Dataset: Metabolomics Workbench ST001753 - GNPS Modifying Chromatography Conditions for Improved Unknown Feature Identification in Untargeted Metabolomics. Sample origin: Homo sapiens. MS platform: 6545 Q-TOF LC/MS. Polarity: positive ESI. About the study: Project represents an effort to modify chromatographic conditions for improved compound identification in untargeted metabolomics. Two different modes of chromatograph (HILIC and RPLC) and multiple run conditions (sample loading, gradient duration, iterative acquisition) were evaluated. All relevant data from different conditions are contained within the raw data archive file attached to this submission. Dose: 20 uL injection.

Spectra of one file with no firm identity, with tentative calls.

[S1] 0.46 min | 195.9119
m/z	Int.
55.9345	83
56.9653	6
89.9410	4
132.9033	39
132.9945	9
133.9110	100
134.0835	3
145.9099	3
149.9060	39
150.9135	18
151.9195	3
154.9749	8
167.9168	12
Reads as inorganic or metal-containing ion.

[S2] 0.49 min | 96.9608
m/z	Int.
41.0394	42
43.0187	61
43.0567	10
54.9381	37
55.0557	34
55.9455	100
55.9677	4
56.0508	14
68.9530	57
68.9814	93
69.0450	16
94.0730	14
Reads as inorganic or metal-containing ion.

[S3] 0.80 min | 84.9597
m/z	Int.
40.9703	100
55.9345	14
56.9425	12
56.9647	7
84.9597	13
Reads as inorganic or metal-containing ion.

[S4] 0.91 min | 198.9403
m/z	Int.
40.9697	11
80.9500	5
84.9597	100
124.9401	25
Reads as inorganic or metal-containing ion.

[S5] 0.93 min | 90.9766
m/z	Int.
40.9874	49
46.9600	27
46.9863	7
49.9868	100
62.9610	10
Reads as inorganic or metal-containing ion.

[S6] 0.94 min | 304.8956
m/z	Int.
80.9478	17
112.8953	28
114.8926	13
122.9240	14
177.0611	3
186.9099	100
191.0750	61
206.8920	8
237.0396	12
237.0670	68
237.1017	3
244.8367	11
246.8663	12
Reads as inorganic or metal-containing ion.

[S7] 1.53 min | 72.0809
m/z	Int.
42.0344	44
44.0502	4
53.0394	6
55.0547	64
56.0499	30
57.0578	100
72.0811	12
Ion C4H10N+, likely [M+H]+ of C4H9N; structure open.
Fragment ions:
  72.0811 C4H10N+ precursor
  56.0499 C3H6N+ (loss of CH4)
  55.0547 C4H7+ (loss of NH3)
  44.0502 C2H6N+ (loss of C2H4)
  42.0344 C2H4N+ (loss of C2H6)

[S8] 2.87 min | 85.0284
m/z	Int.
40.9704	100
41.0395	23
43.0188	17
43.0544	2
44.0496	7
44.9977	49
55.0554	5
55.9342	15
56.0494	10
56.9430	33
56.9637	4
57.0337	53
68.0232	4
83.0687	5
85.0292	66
Losses from the precursor: CO to 57.0337, C2H2O to 43.0188, CO2 to 41.0395. Fragments with one fitting formula: 57.0337 C3H5O+.

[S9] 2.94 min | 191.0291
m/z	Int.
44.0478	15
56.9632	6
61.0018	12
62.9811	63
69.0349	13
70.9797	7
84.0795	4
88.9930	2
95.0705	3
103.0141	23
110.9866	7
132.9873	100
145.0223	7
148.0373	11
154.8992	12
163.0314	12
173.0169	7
Reads as inorganic or metal-containing ion.

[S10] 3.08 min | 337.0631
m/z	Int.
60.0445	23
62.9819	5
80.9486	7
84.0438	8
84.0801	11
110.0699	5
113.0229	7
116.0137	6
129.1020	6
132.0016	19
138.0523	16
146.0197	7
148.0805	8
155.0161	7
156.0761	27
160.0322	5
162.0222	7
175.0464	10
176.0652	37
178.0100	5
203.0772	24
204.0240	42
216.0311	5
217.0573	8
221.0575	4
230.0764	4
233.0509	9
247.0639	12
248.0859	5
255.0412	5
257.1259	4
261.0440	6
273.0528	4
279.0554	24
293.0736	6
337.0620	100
Losses from the precursor: CO2 to 293.0736. Fragments with one fitting formula: 156.0761 C6H10N3O2+, 129.1020 C6H13N2O+, 113.0229 C5H5O3+, 84.0438 C4H6NO+, 60.0445 C2H6NO+.

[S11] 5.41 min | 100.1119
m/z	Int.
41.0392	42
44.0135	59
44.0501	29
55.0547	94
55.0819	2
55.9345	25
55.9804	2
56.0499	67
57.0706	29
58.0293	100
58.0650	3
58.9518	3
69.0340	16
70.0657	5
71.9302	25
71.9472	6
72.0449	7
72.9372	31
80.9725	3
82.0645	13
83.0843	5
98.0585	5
Ion C6H14N+, likely [M+H]+ of C6H13N; structure open.

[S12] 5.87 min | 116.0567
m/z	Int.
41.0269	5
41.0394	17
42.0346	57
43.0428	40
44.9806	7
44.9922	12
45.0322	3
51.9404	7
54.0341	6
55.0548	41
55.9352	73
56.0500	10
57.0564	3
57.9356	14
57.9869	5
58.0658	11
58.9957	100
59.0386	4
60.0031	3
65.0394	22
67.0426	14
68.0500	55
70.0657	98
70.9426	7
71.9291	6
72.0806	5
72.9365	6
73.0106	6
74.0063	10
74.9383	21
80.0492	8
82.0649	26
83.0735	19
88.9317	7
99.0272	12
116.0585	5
Fragments with one fitting formula: 56.0500 C3H6N+, 54.0341 C3H4N+.

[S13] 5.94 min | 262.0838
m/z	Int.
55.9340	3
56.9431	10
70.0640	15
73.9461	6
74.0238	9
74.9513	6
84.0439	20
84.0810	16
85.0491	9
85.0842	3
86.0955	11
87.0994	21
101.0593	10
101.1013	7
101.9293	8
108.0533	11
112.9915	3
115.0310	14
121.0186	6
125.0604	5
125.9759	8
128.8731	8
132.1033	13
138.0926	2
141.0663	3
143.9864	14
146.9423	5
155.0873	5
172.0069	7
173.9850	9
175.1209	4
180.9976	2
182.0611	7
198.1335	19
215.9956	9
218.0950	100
Fragments with one fitting formula: 101.0593 C5H9O2+, 84.0810 C5H10N+, 84.0439 C4H6NO+, 74.0238 C2H4NO2+.

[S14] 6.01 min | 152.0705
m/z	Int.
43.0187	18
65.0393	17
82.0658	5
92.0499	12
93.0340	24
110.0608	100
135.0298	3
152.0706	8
Tentatively Acetaminophen, CC(=O)Nc1ccc(O)cc1 (C8H9NO2, [M+H]+). This spectrum alone may not be enough to confirm it.
Chance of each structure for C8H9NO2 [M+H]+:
  0.64 Acetaminophen, CC(=O)Nc1ccc(O)cc1
  0.36 something else
Fragment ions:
  152.0706 C8H10NO2+ precursor
  110.0608 C6H8NO+ (loss of C2H2O)
  93.0340 C6H5O+ (loss of C2H5NO)
  92.0499 C6H6N+ (loss of C2H4O2)
  82.0658 C5H8N+ (loss of C3H2O2)
  65.0393 C5H5+ (loss of C3H5NO2)
  43.0187 C2H3O+ (loss of C6H7NO)

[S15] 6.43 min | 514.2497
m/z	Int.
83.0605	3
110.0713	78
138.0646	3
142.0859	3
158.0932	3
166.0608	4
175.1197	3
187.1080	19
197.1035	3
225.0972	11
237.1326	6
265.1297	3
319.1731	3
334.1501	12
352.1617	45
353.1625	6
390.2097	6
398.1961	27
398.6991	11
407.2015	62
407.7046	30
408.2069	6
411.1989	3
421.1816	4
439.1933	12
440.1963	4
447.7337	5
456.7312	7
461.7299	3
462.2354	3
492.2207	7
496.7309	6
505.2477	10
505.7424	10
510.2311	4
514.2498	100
Fragments with one fitting formula: 110.0713 C5H8N3+. Formula candidates: C22H36N5O9+, score 0.09.
